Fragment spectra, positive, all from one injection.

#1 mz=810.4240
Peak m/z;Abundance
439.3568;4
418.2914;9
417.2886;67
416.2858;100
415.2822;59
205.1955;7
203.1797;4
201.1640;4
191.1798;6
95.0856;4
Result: Ion formula probably C41H64NO15+. It comes off at 5.0 min.

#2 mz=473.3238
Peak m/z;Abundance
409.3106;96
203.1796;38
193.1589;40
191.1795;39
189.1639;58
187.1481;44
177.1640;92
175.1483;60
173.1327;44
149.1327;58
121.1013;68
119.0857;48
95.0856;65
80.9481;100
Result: C29H45O5+; most likely C29H44O5 as [M+H]+. No structure assigned. Class: Prenol lipids. Estimated probability 0.97. It comes off at 5.0 min.
Peak formulas, by exact mass: 95.0856 C7H11+; 119.0857 C9H11+; 121.1013 C9H13+; 149.1327 C11H17+; 173.1327 C13H17+; 175.1483 C13H19+; 177.1640 C13H21+; 187.1481 C14H19+; 189.1639 C14H21+; 191.1795 C14H23+; 193.1589 C13H21O+; 203.1796 C15H23+; 409.3106 C28H41O2+ (loss of CH2O2 + H2O)

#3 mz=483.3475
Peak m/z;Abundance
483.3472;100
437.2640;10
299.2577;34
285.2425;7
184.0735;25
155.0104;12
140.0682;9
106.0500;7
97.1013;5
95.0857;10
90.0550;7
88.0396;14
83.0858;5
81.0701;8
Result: Low-mass fragments fit 106.0500 C3H8NO3+, 97.1013 C7H13+, 95.0857 C7H11+, 90.0550 C3H8NO2+, 88.0396 C3H6NO2+, 83.0858 C6H11+, 81.0701 C6H9+. It comes off at 5.0 min.

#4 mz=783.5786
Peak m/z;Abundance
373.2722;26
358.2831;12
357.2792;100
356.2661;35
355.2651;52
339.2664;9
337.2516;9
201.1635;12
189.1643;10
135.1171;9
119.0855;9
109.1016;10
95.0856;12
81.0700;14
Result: [M+H]+ of C48H78O8; a weak lead is CC(CCC(=O)O)C1CCC2C3C(O)CC4CC(OC(=O)CCC(C)C5CCC6C7C(O)CC8CC(O)CCC8(C)C7CC(O)C56C)CCC4(C)C3CCC12C or something close to it. Estimated probability 0.51. It comes off at 5.0 min.
Peak formulas, by exact mass: 81.0700 C6H9+; 95.0856 C7H11+; 109.1016 C8H13+; 119.0855 C9H11+; 135.1171 C10H15+; 189.1643 C14H21+; 201.1635 C15H21+; 337.2516 C24H33O+; 355.2651 C24H35O2+; 357.2792 C24H37O2+; 373.2722 C24H37O3+
Possible structures for C48H78O8 [M+H]+ (probability): 0.38 CC(CCC(=O)O)C1CCC2C3C(O)CC4CC(OC(=O)CCC(C)C5CCC6C7C(O)CC8CC(O)CCC8(C)C7CC(O)C56C)CCC4(C)C3CCC12C; 0.10 CC(CCC(=O)OC1CCC2(C)C(C1)CC(O)C1C2CC(O)C2(C)C(C(C)CCC(=O)O)CCC12)C1CCC2C3CCC4CC(O)CCC4(C)C3CC(O)C12C; 0.07 CC(CCC(=O)OC1CCC2(C)C(C1)CC(O)C1C2CC(O)C2(C)C(C(C)CCC(=O)O)CCC12)C1CCC2C3C(O)CC4CC(O)CCC4(C)C3CCC12C; 0.45 none of these

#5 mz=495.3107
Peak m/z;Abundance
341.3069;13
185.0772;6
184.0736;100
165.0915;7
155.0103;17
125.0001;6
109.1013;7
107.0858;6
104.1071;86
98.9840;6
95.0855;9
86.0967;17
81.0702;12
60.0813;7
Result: Low-mass fragments fit 109.1013 C8H13+, 107.0858 C8H11+, 104.1071 C5H14NO+, 95.0855 C7H11+, 86.0967 C5H12N+, 81.0702 C6H9+, 60.0813 C3H10N+. Possible markers: 104.1071 (choline). It comes off at 5.0 min.

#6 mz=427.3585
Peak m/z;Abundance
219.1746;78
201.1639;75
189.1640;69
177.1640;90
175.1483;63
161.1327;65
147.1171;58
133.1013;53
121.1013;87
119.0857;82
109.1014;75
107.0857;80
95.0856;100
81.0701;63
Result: Low-mass fragments fit 161.1327 C12H17+, 147.1171 C11H15+, 133.1013 C10H13+, 121.1013 C9H13+, 119.0857 C9H11+, 109.1014 C8H13+, 107.0857 C8H11+, 95.0856 C7H11+, 81.0701 C6H9+. It comes off at 5.0 min.

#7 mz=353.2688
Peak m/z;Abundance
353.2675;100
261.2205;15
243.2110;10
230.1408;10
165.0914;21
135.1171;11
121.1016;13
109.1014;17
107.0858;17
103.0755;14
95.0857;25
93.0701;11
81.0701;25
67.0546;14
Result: Tentatively the lipid MG 18:3 (C21H36O4, [M+H]+). Estimated probability 0.56. It comes off at 5.1 min.
Peak formulas, by exact mass: 67.0546 C5H7+; 81.0701 C6H9+; 93.0701 C7H9+; 95.0857 C7H11+; 103.0755 C5H11O2+; 107.0858 C8H11+; 109.1014 C8H13+; 121.1016 C9H13+; 135.1171 C10H15+; 165.0914 C10H13O2+; 243.2110 C18H27+; 261.2205 C18H29O+ (loss of C3H8O3); 353.2675 precursor

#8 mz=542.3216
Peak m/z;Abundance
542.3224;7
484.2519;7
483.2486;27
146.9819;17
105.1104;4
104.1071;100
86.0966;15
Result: C26H50NNaO7P+; most likely C26H50NO7P as [M+Na]+. No structure assigned. Class: Glycerophospholipids. Estimated probability 0.97. It comes off at 5.1 min.
Peak formulas, by exact mass: 86.0966 C5H12N+; 104.1071 C5H14NO+; 146.9819 C2H5NaO4P+; 483.2486 C23H41NaO7P+ (loss of C3H9N); 542.3224 precursor

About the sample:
Sample origin: Mus musculus
MS platform: QExactive
Study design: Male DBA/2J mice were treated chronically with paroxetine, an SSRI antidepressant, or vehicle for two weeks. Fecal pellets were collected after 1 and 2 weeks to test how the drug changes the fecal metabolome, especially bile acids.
Sample: time: 2 weeks; strain: DBA/2J; material: feces
Dataset: Mouse Paroxetine administration
Accession: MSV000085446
